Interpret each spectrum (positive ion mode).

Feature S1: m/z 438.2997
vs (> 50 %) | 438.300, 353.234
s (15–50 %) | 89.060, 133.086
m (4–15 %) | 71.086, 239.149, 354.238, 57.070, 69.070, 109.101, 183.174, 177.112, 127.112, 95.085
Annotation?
Fragments with one fitting formula: 127.112 C8H15O+, 109.101 C8H13+, 95.085 C7H11+, 89.060 C4H9O2+, 71.086 C5H11+, 69.070 C5H9+, 57.070 C4H9+. Eluted at 349 s.

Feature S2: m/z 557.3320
vs (> 50 %) | 89.060 [C4H9O2+], 227.128 [C12H19O4+], 213.185 [C13H25O2+], 133.086, 95.085 [C7H11+], 189.112 [C9H17O4+]
s (15–50 %) | 125.096 [C8H13O+], 109.101 [C8H13+], 59.049 [C3H7O+], 385.222 [C20H33O7+], 97.101 [C7H13+], 67.054 [C5H7+], 399.237 [C21H35O7+], 369.227 [C20H33O6+]
What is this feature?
Tentative composition C29H49O10+. Eluted at 383 s.

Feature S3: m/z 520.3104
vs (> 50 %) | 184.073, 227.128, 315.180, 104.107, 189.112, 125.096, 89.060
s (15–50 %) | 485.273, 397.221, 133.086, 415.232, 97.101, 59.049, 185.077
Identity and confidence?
Losses from the precursor: H2O + NH3 to 485.273. Fragments with one fitting formula: 125.096 C8H13O+, 104.107 C5H14NO+, 97.101 C7H13+, 89.060 C4H9O2+, 59.049 C3H7O+. Eluted at 357 s.

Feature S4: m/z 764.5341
vs (> 50 %) | 89.060 [C4H9O2+]
s (15–50 %) | 133.086, 71.086 [C5H11+], 177.112 [C8H17O4+], 57.070 [C4H9+]
m (4–15 %) | 87.044 [C4H7O2+], 117.091 [C6H13O2+], 73.065 [C4H9O+], 201.185 [C12H25O2+], 59.049 [C3H7O+], 130.086, 245.211 [C14H29O3+]
w (≤ 4 %) | 90.063, 134.089
Best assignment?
[M+NH4]+ of C36H74O15; a weak lead is CCCCCCCCOCCOCCOCCOCCOCCOCCOCCOCCOCCOCCOCCOCCOCCOCCO or something close to it. Eluted at 350 s.
Possible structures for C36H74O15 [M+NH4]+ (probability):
  0.29 CCCCCCCCOCCOCCOCCOCCOCCOCCOCCOCCOCCOCCOCCOCCOCCOCCO
  0.71 something else

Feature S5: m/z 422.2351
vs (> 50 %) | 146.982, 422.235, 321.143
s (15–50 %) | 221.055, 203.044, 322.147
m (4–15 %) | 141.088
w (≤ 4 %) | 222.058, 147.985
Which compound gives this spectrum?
Ion C18H39NaO7P+, likely [M+Na]+ of C18H39O7P; structure open. Class: Organic phosphoric acids and derivatives. The selected precursor is its M+1 isotope peak. Eluted at 402 s.

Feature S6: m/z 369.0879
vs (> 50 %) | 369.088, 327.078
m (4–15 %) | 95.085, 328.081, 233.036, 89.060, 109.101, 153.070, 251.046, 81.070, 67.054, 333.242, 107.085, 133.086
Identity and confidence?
Formula candidates: C20H18O5P+ 0.86. The first would be C20H17O5P as [M+H]+. Under C20H18O5P+: assigned ions: 327.078 C18H16O4P+, 251.046 C12H12O4P+, 233.036 C12H10O3P+, 153.070 C12H9+, 107.085 C8H11+, 95.085 C7H11+, 81.070 C6H9+, 67.054 C5H7+. Losses from the precursor: C2H2O to 327.078. Eluted at 372 s.

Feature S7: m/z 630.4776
vs (> 50 %) | 89.060 [C4H9O2+], 133.086
s (15–50 %) | 198.149 [C11H20NO2+], 415.254 [C18H39O10+], 177.112 [C8H17O4+]
m (4–15 %) | 283.175 [C12H27O7+], 239.149 [C10H23O6+], 87.044 [C4H7O2+], 170.117 [C9H16NO2+], 59.049 [C3H7O+], 227.128 [C12H19O4+], 327.201 [C14H31O8+], 195.123 [C8H19O5+], 125.096 [C8H13O+]
Which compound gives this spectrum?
Tentative composition C31H68NO11+. Eluted at 352 s.

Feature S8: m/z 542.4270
vs (> 50 %) | 89.060 [C4H9O2+], 133.086, 327.201 [C14H31O8+]
s (15–50 %) | 139.015, 177.112 [C8H17O4+], 185.153 [C11H21O2+]
m (4–15 %) | 97.101 [C7H13+], 59.049 [C3H7O+], 184.073, 69.070 [C5H9+], 83.085 [C6H11+], 239.149 [C10H23O6+], 195.123 [C8H19O5+], 111.117 [C8H15+]
Identity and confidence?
Ion C27H60NO9+, likely [M+NH4]+ of C27H56O9; structure open. Eluted at 355 s.
Possible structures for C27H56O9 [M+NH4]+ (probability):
  0.13 CCCCCCCCCCCOCCOCCOCCOCCOCCOCCOCCOCCO
  0.87 something else

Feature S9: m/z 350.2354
vs (> 50 %) | 140.037 [C3H10NO3S+]
w (≤ 4 %) | 350.237 [C17H36NO4S+ precursor], 91.054
Annotation?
Likely 2-[methyl(tetradecanoyl)amino]ethanesulfonic acid, CCCCCCCCCCCCCC(=O)N(C)CCS(=O)(=O)O or a close isomer (C17H35NO4S, [M+H]+). Eluted at 362 s.
Possible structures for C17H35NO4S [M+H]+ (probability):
  0.71 2-[methyl(tetradecanoyl)amino]ethanesulfonic acid, CCCCCCCCCCCCCC(=O)N(C)CCS(=O)(=O)O
  0.29 something else

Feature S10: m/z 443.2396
vs (> 50 %) | 115.075 [C6H11O2+]
s (15–50 %) | 57.070 [C4H9+], 140.995, 83.085 [C6H11+], 101.096 [C6H13O+]
m (4–15 %) | 55.055 [C4H7+], 343.152 [C18H24NaO5+], 89.060, 297.146 [C17H22NaO3+], 243.063 [C12H12NaO4+], 197.057 [C11H10NaO2+], 199.073 [C11H12NaO2+], 325.273, 113.964
What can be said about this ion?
Tentative composition C24H36NaO6+. This spectrum alone may not be enough to confirm it. Eluted at 362 s.

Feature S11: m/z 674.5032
vs (> 50 %) | 59.049 [C3H7O+], 89.060 [C4H9O2+]
s (15–50 %) | 133.086, 173.154 [C10H21O2+], 87.044 [C4H7O2+], 115.112 [C7H15O+], 57.070 [C4H9+], 177.112 [C8H17O4+]
m (4–15 %) | 103.075 [C5H11O2+], 117.091 [C6H13O2+], 71.086 [C5H11+], 101.060 [C5H9O2+], 83.085 [C6H11+], 97.101 [C7H13+]
Annotation?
Tentative composition C33H72NO12+. Eluted at 382 s.

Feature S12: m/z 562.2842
vs (> 50 %) | 173.081 [C8H13O4+]
s (15–50 %) | 545.259 [C26H41O12+], 155.070 [C8H11O3+], 89.060 [C4H9O2+], 345.154 [C16H25O8+]
m (4–15 %) | 111.044 [C6H7O2+], 129.054 [C6H9O3+], 133.086, 201.112 [C10H17O4+], 546.261, 227.127 [C12H19O4+], 217.107 [C10H17O5+], 101.060 [C5H9O2+], 55.055 [C4H7+]
Identity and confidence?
Ion C26H44NO12+, likely [M+NH4]+ of C26H40O12; structure open. Eluted at 345 s.

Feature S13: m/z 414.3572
vs (> 50 %) | 119.085 [C9H11+], 184.206 [C12H26N+], 324.362 [C22H46N+], 58.065 [C3H8N+]
s (15–50 %) | 414.358 [C24H48NO4+ precursor], 370.367 [C23H48NO2+], 185.213, 342.373 [C22H48NO+], 125.096 [C8H13O+], 97.101 [C7H13+]
m (4–15 %) | 326.378 [C22H48N+], 89.060, 325.365, 312.289 [C19H38NO2+]
Which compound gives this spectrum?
Tentative composition C24H48NO4+. Eluted at 352 s.

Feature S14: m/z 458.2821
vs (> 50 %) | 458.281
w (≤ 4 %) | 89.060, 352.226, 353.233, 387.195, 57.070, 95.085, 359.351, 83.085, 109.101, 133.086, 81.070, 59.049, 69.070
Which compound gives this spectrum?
Fragments with one fitting formula: 109.101 C8H13+, 95.085 C7H11+, 89.060 C4H9O2+, 83.085 C6H11+, 81.070 C6H9+, 69.070 C5H9+, 59.049 C3H7O+, 57.070 C4H9+. Eluted at 379 s.

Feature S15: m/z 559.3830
vs (> 50 %) | 89.060 [C4H9O2+], 133.086
s (15–50 %) | 57.070 [C4H9+], 277.216 [C18H29O2+], 121.065 [C8H9O+], 233.190 [C16H25O+], 165.091 [C10H13O2+], 87.044 [C4H7O2+], 177.112 [C8H17O4+]
m (4–15 %) | 147.080 [C10H11O+], 559.388 [C30H55O9+ precursor], 59.049 [C3H7O+], 209.117 [C12H17O3+], 130.086
What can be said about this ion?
Tentatively Anapoe-X-114, CC(C)(C)CC(C)(C)c1ccc(OCCOCCOCCOCCOCCOCCOCCOCCO)cc1 (C30H54O9, [M+H]+). Class: Benzene and substituted derivatives. Eluted at 400 s.
Possible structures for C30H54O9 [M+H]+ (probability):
  0.69 Anapoe-X-114, CC(C)(C)CC(C)(C)c1ccc(OCCOCCOCCOCCOCCOCCOCCOCCO)cc1
  0.31 something else

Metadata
Source given for the study: built environment
Instrument: Q Exactive
Setting: research building
Surface location: elevatorFloor
Method: C18 positive ESI Q Exactive Plus
Material: linoleum surface swab
Extract: 50% ethanol
Study: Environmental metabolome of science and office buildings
